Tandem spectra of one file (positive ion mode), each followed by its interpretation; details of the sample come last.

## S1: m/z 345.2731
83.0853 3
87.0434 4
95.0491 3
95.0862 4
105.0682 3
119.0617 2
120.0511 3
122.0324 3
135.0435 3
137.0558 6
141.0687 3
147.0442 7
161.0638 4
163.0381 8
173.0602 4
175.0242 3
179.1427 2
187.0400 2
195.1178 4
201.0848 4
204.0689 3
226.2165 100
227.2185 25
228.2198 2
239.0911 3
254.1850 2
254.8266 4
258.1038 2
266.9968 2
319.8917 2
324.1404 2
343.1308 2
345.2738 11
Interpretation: Tentatively CCCCCCCCCCCC(=O)NCCN(CCO)CC(=O)O or a related isomer (C18H36N2O4, [M+H]+). Likely class: Carboxylic acids and derivatives. Retention time: 19.9 min.
Chance of each structure for C18H36N2O4 [M+H]+: CCCCCCCCCCCC(=O)NCCN(CCO)CC(=O)O (0.61); something else (0.39)
Assigned peaks: m/z 345.2738 precursor; m/z 226.2165 C14H28NO+ (loss of C4H9NO3); m/z 147.0442 C9H7O2+ (loss of C9H30N2O2); m/z 137.0558 C3H9N2O4+; m/z 87.0434 C4H7O2+

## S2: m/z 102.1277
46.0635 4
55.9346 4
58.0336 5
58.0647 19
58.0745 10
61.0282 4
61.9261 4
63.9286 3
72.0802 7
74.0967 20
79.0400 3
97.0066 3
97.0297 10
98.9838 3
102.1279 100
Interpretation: Best ion formula, uncertain: C6H16N+. A better scan would help confirm this. Retention time: 19.6 min.

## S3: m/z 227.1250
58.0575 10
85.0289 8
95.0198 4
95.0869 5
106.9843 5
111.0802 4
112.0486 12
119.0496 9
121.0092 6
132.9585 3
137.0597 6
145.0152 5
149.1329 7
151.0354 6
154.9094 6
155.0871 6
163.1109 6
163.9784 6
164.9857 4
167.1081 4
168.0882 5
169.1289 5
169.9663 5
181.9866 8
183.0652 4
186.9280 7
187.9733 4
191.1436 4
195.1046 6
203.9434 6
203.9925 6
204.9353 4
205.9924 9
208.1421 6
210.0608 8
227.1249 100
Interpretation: Neutral losses: CH2O2 + H2O to 163.1109. Fragments with one fitting formula: 168.0882 C6H10N5O+. Formula: undetermined. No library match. Retention time: 19.6 min.

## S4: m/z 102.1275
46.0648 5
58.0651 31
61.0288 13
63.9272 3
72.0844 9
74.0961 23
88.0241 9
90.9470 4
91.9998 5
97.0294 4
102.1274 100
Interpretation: [M+H]+ of C6H15N, probably Triethylamine, CCN(CC)CC. Likely class: Organonitrogen compounds. Retention time: 19.9 min.
Chance of each structure for C6H15N [M+H]+: Triethylamine, CCN(CC)CC (0.71); something else (0.29)
Assigned peaks: m/z 102.1274 precursor; m/z 74.0961 C4H12N+ (loss of C2H4); m/z 58.0651 C3H8N+ (loss of C3H8); m/z 46.0648 C2H8N+ (loss of C4H8)

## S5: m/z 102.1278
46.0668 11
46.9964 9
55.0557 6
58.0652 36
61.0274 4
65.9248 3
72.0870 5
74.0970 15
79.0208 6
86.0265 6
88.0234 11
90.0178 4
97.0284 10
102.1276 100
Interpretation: Composition C6H16N+; not identified further. A better scan would help confirm this. Retention time: 19.9 min.

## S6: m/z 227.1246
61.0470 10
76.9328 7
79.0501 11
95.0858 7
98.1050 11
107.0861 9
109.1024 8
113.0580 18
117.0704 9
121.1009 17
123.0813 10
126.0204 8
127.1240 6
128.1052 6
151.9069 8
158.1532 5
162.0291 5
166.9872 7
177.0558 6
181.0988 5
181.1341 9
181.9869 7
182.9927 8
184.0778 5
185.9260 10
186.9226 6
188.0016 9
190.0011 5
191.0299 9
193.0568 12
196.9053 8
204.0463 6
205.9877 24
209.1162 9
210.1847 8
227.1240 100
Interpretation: Formula: undetermined. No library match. Retention time: 19.7 min.

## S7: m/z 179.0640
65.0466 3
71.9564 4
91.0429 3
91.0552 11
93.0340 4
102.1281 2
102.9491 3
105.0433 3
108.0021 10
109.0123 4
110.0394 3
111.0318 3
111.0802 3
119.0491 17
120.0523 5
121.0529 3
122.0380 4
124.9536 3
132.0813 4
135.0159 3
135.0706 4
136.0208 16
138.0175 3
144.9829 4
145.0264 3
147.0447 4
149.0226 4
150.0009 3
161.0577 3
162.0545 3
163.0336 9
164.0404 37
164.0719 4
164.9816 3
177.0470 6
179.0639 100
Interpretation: Best ion formula, uncertain: C9H11N2S+. This spectrum alone may not be enough to confirm it. Retention time: 19.8 min.
Chance of each structure for C9H10N2S [M+H]+: N,N-dimethyl-1,3-benzothiazol-2-amine, CN(C)c1nc2ccccc2s1 (0.41); something else (0.59)
Assigned peaks: m/z 179.0639 precursor; m/z 164.0404 C8H8N2S+•; m/z 136.0208 C7H6NS+ (loss of C2H5N); m/z 132.0813 C9H10N+ (loss of HNS); m/z 108.0021 C6H4S+•; m/z 91.0552 C7H7+ (loss of C2H4N2S)

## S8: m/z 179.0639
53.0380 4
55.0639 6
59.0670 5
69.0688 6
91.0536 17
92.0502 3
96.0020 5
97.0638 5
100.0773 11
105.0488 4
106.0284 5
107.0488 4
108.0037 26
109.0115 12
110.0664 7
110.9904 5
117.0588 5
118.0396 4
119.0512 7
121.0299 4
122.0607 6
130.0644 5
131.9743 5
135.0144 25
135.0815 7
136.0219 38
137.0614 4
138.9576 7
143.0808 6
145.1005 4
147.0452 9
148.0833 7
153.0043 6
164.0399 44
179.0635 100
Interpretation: Best ion formula, uncertain: C9H11N2S+. This spectrum alone may not be enough to confirm it. Retention time: 19.7 min.
Chance of each structure: N,N-dimethyl-1,3-benzothiazol-2-amine, CN(C)c1nc2ccccc2s1 as [M+H]+ (0.13); N,N-dimethyl-1,3-benzothiazol-1-ium-1-amine, CN(C)[s+]1cnc2ccccc21 as [M]+ (0.04); something else (0.83)
Assigned peaks: m/z 179.0635 precursor; m/z 164.0399 C8H8N2S+•; m/z 136.0219 C7H6NS+ (loss of C2H5N); m/z 135.0144 C7H5NS+•; m/z 130.0644 C9H8N+ (loss of H3NS); m/z 109.0115 C6H5S+ (loss of C3H6N2); m/z 108.0037 C6H4S+•; m/z 96.0020 C5H4S+•; m/z 92.0502 C6H6N+ (loss of C3H5NS); m/z 91.0536 C7H7+ (loss of C2H4N2S); m/z 53.0380 C4H5+ (loss of C5H6N2S)

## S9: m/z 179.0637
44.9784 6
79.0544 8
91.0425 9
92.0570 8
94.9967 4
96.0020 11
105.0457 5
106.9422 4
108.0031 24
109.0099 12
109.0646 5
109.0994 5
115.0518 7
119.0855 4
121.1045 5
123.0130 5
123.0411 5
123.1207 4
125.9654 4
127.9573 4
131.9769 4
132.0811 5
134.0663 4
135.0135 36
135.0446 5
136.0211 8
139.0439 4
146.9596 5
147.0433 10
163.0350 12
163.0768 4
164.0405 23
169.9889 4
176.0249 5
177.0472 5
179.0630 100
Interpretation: Fragments with one fitting formula: 132.0811 C9H10N+, 119.0855 C9H11+, 79.0544 C6H7+. Ranked ion formulas (unconfirmed): C9H11N2S+ (score 0.18, explains 34%). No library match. Retention time: 19.7 min.

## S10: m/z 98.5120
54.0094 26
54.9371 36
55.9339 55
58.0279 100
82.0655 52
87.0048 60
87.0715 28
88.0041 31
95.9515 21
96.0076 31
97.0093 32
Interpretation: Formula: undetermined. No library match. Retention time: 19.6 min.

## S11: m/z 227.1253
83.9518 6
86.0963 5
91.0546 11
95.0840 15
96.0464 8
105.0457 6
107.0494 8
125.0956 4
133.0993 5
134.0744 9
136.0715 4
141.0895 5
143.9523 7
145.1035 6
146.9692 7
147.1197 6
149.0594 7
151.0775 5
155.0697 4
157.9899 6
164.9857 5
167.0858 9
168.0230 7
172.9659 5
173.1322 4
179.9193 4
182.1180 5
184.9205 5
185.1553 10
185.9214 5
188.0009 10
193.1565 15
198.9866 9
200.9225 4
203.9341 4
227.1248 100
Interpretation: Neutral losses: C5H8O4 to 95.0840. Fragments with one fitting formula: 86.0963 C5H12N+. Commonly read as 86.0963 (leucine or isoleucine immonium), though other structures fit. Formula: undetermined. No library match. Retention time: 19.7 min.

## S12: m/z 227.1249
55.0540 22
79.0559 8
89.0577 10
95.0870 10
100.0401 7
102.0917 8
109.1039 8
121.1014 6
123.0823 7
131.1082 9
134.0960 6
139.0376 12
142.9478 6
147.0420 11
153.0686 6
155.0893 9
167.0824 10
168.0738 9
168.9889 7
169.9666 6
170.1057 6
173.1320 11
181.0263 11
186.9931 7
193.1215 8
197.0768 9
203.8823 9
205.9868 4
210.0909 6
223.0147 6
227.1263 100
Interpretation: Fragments with one fitting formula: 134.0960 C9H12N+, 55.0540 C4H7+. Formula: undetermined. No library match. Retention time: 19.7 min.

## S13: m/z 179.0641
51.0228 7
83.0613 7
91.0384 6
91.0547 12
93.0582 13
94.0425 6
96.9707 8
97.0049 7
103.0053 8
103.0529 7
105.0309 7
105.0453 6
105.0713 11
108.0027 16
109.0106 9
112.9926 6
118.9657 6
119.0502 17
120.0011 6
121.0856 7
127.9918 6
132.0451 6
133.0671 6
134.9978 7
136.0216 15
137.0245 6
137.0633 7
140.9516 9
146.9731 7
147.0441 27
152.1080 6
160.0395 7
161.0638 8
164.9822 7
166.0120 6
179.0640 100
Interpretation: Fragments with one fitting formula: 105.0453 C6H5N2+, 91.0547 C7H7+, 91.0384 C3H7O3+, 51.0228 C4H3+. Commonly read as 91.0547 (benzyl or tropylium), though other structures fit. Formula: undetermined. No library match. Retention time: 19.9 min.

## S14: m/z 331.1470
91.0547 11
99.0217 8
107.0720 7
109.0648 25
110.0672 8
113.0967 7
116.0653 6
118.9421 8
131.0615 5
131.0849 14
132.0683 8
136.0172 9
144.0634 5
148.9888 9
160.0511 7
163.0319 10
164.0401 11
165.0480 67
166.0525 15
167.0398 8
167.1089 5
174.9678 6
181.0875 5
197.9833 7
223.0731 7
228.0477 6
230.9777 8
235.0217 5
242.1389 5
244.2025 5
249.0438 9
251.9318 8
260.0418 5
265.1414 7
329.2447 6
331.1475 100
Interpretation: Fragments with one fitting formula: 113.0967 C7H13O+, 109.0648 C7H9O+, 91.0547 C7H7+. Commonly read as 91.0547 (benzyl or tropylium), though other structures fit. Formula: undetermined. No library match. Retention time: 19.6 min.

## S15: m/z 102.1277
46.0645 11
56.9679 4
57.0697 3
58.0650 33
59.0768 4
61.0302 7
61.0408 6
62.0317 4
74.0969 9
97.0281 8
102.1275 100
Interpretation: [M+H]+ of C6H15N; best candidate, uncertain: Triethylamine, CCN(CC)CC. Likely class: Organonitrogen compounds. Retention time: 19.8 min.
Chance of each structure for C6H15N [M+H]+: Triethylamine, CCN(CC)CC (0.69); something else (0.31)
Assigned peaks: m/z 102.1275 precursor; m/z 74.0969 C4H12N+ (loss of C2H4); m/z 58.0650 C3H8N+ (loss of C3H8); m/z 57.0697 C4H9+ (loss of C2H7N); m/z 46.0645 C2H8N+ (loss of C4H8)

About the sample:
Source: Stereospermum acuminatissimum
Study design: Dereplication of iridoid-type compounds in an extract of Stereospermum acuminatissimum using GNPS molecular networking.
Title: extraction of irridoids from stereospermum genus.
